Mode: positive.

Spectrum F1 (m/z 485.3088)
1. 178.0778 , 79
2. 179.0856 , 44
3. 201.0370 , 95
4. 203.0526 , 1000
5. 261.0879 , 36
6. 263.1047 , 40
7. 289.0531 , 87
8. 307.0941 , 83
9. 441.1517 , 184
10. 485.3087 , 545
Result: Tentative composition C26H45O8+. This ion alone may not settle the call. Some main peaks are unassigned, so the spectrum may be mixed. Retention 6.3 min.

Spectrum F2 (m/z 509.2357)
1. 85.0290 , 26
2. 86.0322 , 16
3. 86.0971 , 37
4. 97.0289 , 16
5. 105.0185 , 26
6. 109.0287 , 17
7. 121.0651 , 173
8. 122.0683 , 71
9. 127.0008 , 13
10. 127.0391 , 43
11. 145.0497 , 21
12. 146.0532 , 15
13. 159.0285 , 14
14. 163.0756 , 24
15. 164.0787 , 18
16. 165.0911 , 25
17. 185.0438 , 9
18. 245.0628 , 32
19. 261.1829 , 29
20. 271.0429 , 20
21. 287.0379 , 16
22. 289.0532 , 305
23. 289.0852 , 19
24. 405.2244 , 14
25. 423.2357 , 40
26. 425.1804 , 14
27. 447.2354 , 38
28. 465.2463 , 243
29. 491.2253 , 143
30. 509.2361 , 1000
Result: Mass differences fit H2O to 491.2253, CO2 to 465.2463, C3H2O3 to 423.2357. Small ions: 127.0391 C6H7O3+, 121.0651 C8H9O+, 109.0287 C6H5O2+, 105.0185 C3H5O4+, 97.0289 C5H5O2+, 86.0971 C5H12N+, 85.0290 C4H5O2+. Formula: undetermined. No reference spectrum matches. Retention 6.2 min.

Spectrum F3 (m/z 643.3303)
1. 395.2774 , 84 "C21H40NaO5+"
2. 557.3293 , 146 "C27H50NaO10+ (C3H2O3 lost)"
3. 599.3400 , 635 "C29H52NaO11+ (CO2 lost)"
4. 643.3299 , 1000 "precursor"
Result: Tentative composition C30H52NaO13+. Retention 6.1 min.

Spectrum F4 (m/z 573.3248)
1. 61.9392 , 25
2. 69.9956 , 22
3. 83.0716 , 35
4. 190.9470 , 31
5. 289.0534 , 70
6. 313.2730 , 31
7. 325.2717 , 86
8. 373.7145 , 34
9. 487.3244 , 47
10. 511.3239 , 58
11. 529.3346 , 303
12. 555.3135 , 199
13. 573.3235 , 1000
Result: Mass differences fit H2O to 555.3135, CO2 to 529.3346, C3H2O3 to 487.3244. Candidate ion formulas, none certain: C27H50NaO11+ (72% of fragment height). The first would be C27H50O11 as [M+Na]+. Assuming C27H50NaO11+: main product ions: 555.3135 C27H48NaO10+, 529.3346 C26H50NaO9+, 511.3239 C26H48NaO8+, 487.3244 C24H48NaO8+, 325.2717 C18H38NaO3+, 313.2730 C19H37O3+, 289.0534 C9H14NaO9+. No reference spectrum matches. Retention 6.2 min.

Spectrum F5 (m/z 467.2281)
1. 81.0340 , 96 "C5H5O+"
2. 81.0705 , 96 "C6H9+"
3. 85.0290 , 210 "C4H5O2+"
4. 95.0861 , 76 "C7H11+"
5. 105.0187 , 140 "C3H5O4+"
6. 107.0861 , 125 "C8H11+"
7. 109.1015 , 156 "C8H13+"
8. 119.0860 , 82 "C9H11+"
9. 123.0446 , 122 "C7H7O2+"
10. 127.0391 , 241 "C6H7O3+"
11. 133.1015 , 110 "C10H13+"
12. 143.0854 , 141 "C11H11+"
13. 145.0502 , 104 "C6H9O4+"
14. 145.1012 , 328 "C11H13+"
15. 147.0443 , 204 "C9H7O2+"
16. 147.1163 , 124 "C11H15+"
17. 157.1011 , 124 "C12H13+"
18. 159.0294 , 109 "C6H7O5+"
19. 159.1171 , 277 "C12H15+"
20. 173.1324 , 123 "C13H17+"
21. 183.1168 , 105 "C14H15+"
22. 185.1327 , 153 "C14H17+"
23. 187.1472 , 93
24. 199.1480 , 302 "C15H19+"
25. 201.1637 , 1000 "C15H21+"
26. 203.1796 , 395 "C15H23+"
27. 217.1586 , 133 "C15H21O+"
28. 219.1744 , 77 "C15H23O+"
29. 231.0507 , 96 "C9H11O7+"
30. 235.1504 , 74
31. 309.1848 , 192 "C21H25O2+"
32. 327.1956 , 86 "C21H27O3+"
33. 334.9748 , 94
34. 431.2065 , 85 "C24H31O7+ (2 H2O lost)"
35. 449.2163 , 190 "C24H33O8+ (H2O lost)"
36. 467.2291 , 445 "precursor"
Result: Tentative composition C24H35O9+. A better scan would help confirm this. Retention 6.2 min.

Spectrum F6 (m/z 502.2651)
1. 71.0499 , 131 "C4H7O+"
2. 85.0293 , 49 "C4H5O2+"
3. 105.0187 , 86 "C3H5O4+"
4. 105.0703 , 62 "C8H9+"
5. 127.0392 , 81 "C6H7O3+"
6. 145.0497 , 58 "C6H9O4+"
7. 147.1169 , 297 "C11H15+"
8. 201.1640 , 108 "C15H21+"
9. 219.1745 , 1000 "C15H23O+"
10. 231.0503 , 41 "C9H11O7+"
11. 237.1845 , 31
Result: Ion C24H40NO10+, likely [M+NH4]+ of C24H36O10; structure open. A better scan would help confirm this. Retention 6.1 min.

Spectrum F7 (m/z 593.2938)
1. 243.0473 , 74 "C8H12NaO7+"
2. 245.0632 , 119 "C8H14NaO7+"
3. 287.0375 , 432 "C9H12NaO9+"
4. 289.0530 , 1000 "C9H14NaO9+"
5. 327.2297 , 202 "C20H32NaO2+"
6. 329.2455 , 74 "C20H34NaO2+"
7. 345.2403 , 48 "C20H34NaO3+"
8. 493.2060 , 67 "C23H34NaO10+"
9. 531.2943 , 40 "C28H44NaO8+ (CH2O3 lost)"
10. 549.3027 , 160 "C28H46NaO9+ (CO2 lost)"
11. 557.2729 , 226
12. 575.2826 , 214 "C29H44NaO10+ (H2O lost)"
13. 593.2935 , 738 "precursor"
Result: Ion C29H46NaO11+, likely [M+Na]+ of C29H46O11; structure open. Class: Prenol lipids. Retention 6.0 min.

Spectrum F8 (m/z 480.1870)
1. 67.0186 , 83 "C4H3O+"
2. 91.0184 , 341
3. 91.0548 , 107 "C7H7+"
4. 105.0703 , 107 "C8H9+"
5. 115.0546 , 65 "C9H7+"
6. 119.0495 , 95 "C8H7O+"
7. 128.0622 , 62
8. 129.0701 , 146 "C10H9+"
9. 141.0700 , 156 "C11H9+"
10. 152.0622 , 93
11. 153.0700 , 361 "C12H9+"
12. 154.0778 , 302 "C12H10+•"
13. 155.0859 , 35
14. 165.0701 , 40
15. 167.0859 , 50 "C13H11+"
16. 169.0649 , 1000 "C12H9O+"
17. 178.0778 , 264 "C14H10+•"
18. 179.0856 , 172 "C14H11+"
19. 181.0647 , 61 "C13H9O+"
20. 182.0729 , 92
21. 197.0962 , 393 "C14H13O+"
Result: Tentative composition C23H30NO10+. This ion alone may not settle the call. Retention 6.2 min.

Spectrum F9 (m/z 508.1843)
1. 85.0288 , 215 "C4H5O2+"
2. 86.0970 , 820
3. 97.0287 , 84 "C5H5O2+"
4. 105.0185 , 130 "C3H5O4+"
5. 109.0285 , 70 "C6H5O2+"
6. 121.0650 , 1000 "C8H9O+"
7. 127.0390 , 337 "C6H7O3+"
8. 145.0494 , 168 "C6H9O4+"
9. 145.0641 , 52 "C10H9O+"
10. 159.0285 , 149 "C6H7O5+"
11. 163.0755 , 231 "C10H11O2+"
12. 173.0965 , 40 "C12H13O+"
13. 187.0746 , 56 "C12H11O2+"
14. 227.0831 , 276
15. 231.0494 , 60 "C9H11O7+"
16. 245.0621 , 69
17. 260.1697 , 61
18. 289.0528 , 970
19. 290.0565 , 570
20. 334.9431 , 71
21. 334.9758 , 70
22. 369.1196 , 46 "C17H21O9+"
23. 422.2247 , 55
24. 441.0777 , 44
25. 463.2307 , 42
26. 464.2346 , 440
Result: Tentative composition C24H30NO11+. A better scan would help confirm this. Retention 6.2 min.

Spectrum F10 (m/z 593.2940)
1. 50.9968 , 23
2. 227.1245 , 30 "C10H20NaO4+"
3. 239.0533 , 32 "C9H12NaO6+"
4. 243.0471 , 66 "C8H12NaO7+"
5. 245.0627 , 43 "C8H14NaO7+"
6. 254.1529 , 34
7. 285.0092 , 35
8. 287.0374 , 223 "C9H12NaO9+"
9. 289.0536 , 342 "C9H14NaO9+"
10. 294.3525 , 37
11. 327.2300 , 58 "C20H32NaO2+"
12. 329.2467 , 88
13. 467.3006 , 44
14. 489.2842 , 81
15. 513.2855 , 47 "C28H42NaO7+ (CH4O4 lost)"
16. 528.1735 , 33
17. 531.2919 , 143 "C28H44NaO8+ (CH2O3 lost)"
18. 549.3059 , 376 "C28H46NaO9+ (CO2 lost)"
19. 557.2718 , 111
20. 575.2821 , 496 "C29H44NaO10+ (H2O lost)"
21. 593.2930 , 1000 "precursor"
Result: Ion C29H46NaO11+, likely [M+Na]+ of C29H46O11; structure open. Class: Prenol lipids. Retention 6.2 min.

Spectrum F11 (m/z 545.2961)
1. 69.0342 , 46 "C4H5O+"
2. 81.0705 , 121 "C6H9+"
3. 83.0862 , 76 "C6H11+"
4. 85.0290 , 291 "C4H5O2+"
5. 85.0654 , 129 "C5H9O+"
6. 87.0082 , 47 "C3H3O3+"
7. 95.0496 , 77 "C6H7O+"
8. 95.0861 , 221 "C7H11+"
9. 97.0289 , 72 "C5H5O2+"
10. 105.0186 , 123 "C3H5O4+"
11. 107.0860 , 52 "C8H11+"
12. 109.0288 , 142 "C6H5O2+"
13. 109.1016 , 83 "C8H13+"
14. 121.1019 , 55 "C9H13+"
15. 123.1171 , 78 "C9H15+"
16. 127.0392 , 320 "C6H7O3+"
17. 133.1013 , 52 "C10H13+"
18. 135.0804 , 68 "C9H11O+"
19. 135.1167 , 64 "C10H15+"
20. 137.0963 , 86 "C9H13O+"
21. 137.1327 , 74 "C10H17+"
22. 139.0755 , 100 "C8H11O2+"
23. 145.0496 , 127 "C6H9O4+"
24. 147.1169 , 58 "C11H15+"
25. 149.1324 , 82 "C11H17+"
26. 159.0289 , 102 "C6H7O5+"
27. 163.1482 , 47 "C12H19+"
28. 187.1477 , 58 "C14H19+"
29. 203.1793 , 53 "C15H23+"
30. 217.1953 , 57 "C16H25+"
31. 219.2109 , 65 "C16H27+"
32. 231.0496 , 70 "C9H11O7+"
33. 243.2105 , 265 "C18H27+"
34. 261.2213 , 383 "C18H29O+"
35. 279.2319 , 1000 "C18H31O2+"
36. 297.2426 , 205 "C18H33O3+"
Result: Tentative composition C27H45O11+. Retention 6.0 min.

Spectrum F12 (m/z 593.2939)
1. 58.9871 , 27
2. 78.9723 , 26
3. 118.8874 , 27
4. 243.0478 , 87 "C8H12NaO7+"
5. 245.0628 , 34 "C8H14NaO7+"
6. 271.0443 , 46 "C11H11O8+"
7. 287.0373 , 298 "C9H12NaO9+"
8. 289.0538 , 295 "C9H14NaO9+"
9. 327.2286 , 136 "C20H32NaO2+"
10. 329.2444 , 89 "C20H34NaO2+"
11. 334.9533 , 33
12. 345.2409 , 102
13. 355.0721 , 36
14. 360.2862 , 32
15. 489.2843 , 35
16. 491.2278 , 45
17. 507.2921 , 70 "C26H44NaO8+ (C3H2O3 lost)"
18. 511.2652 , 35
19. 513.2773 , 40
20. 531.2918 , 122 "C28H44NaO8+ (CH2O3 lost)"
21. 549.3026 , 310 "C28H46NaO9+ (CO2 lost)"
22. 557.2732 , 152
23. 575.2829 , 414 "C29H44NaO10+ (H2O lost)"
24. 593.2931 , 1000 "precursor"
Result: Ion C29H46NaO11+, likely [M+Na]+ of C29H46O11; structure open. Class: Prenol lipids. Retention 6.3 min.

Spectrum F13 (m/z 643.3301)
1. 64.0657 , 35
2. 144.9449 , 41
3. 204.9854 , 33
4. 229.1540 , 37
5. 395.2780 , 105
6. 416.9415 , 40
7. 492.6738 , 38
8. 557.3309 , 128 "C27H50NaO10+ (C3H2O3 lost)"
9. 599.3383 , 588 "C29H52NaO11+ (CO2 lost)"
10. 643.3293 , 1000 "precursor"
Result: Tentative composition C30H52NaO13+. Retention 6.1 min.

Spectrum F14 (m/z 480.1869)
1. 91.0184 , 269
2. 91.0548 , 33
3. 153.0700 , 112 "C12H9+"
4. 154.0778 , 31
5. 169.0648 , 1000 "C12H9O+"
6. 178.0777 , 50
Result: Tentative composition C23H30NO10+. This ion alone may not settle the call. Retention 6.0 min.

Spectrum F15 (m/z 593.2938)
1. 127.0396 , 35
2. 137.0601 , 52 "C8H9O2+"
3. 243.0479 , 83 "C8H12NaO7+"
4. 245.0630 , 78 "C8H14NaO7+"
5. 287.0373 , 488 "C9H12NaO9+"
6. 289.0532 , 1000 "C9H14NaO9+"
7. 327.2294 , 174 "C20H32NaO2+"
8. 329.2457 , 71 "C20H34NaO2+"
9. 345.2397 , 81 "C20H34NaO3+"
10. 493.2049 , 97 "C23H34NaO10+"
11. 513.2827 , 50 "C28H42NaO7+ (CH4O4 lost)"
12. 531.2933 , 45 "C28H44NaO8+ (CH2O3 lost)"
13. 549.3068 , 159 "C28H46NaO9+ (CO2 lost)"
14. 557.2721 , 345
15. 575.2817 , 212 "C29H44NaO10+ (H2O lost)"
16. 593.2936 , 798 "precursor"
Result: Ion C29H46NaO11+, likely [M+Na]+ of C29H46O11; structure open. Class: Prenol lipids. Retention 6.0 min.

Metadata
Species: Cirsium pitcheri
Mass spectrometer: Orbitrap Fusion
Study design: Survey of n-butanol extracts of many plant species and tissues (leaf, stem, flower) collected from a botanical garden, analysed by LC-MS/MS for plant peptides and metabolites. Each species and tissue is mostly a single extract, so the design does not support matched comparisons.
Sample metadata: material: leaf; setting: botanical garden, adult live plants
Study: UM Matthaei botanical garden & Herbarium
Tags: Plant peptides
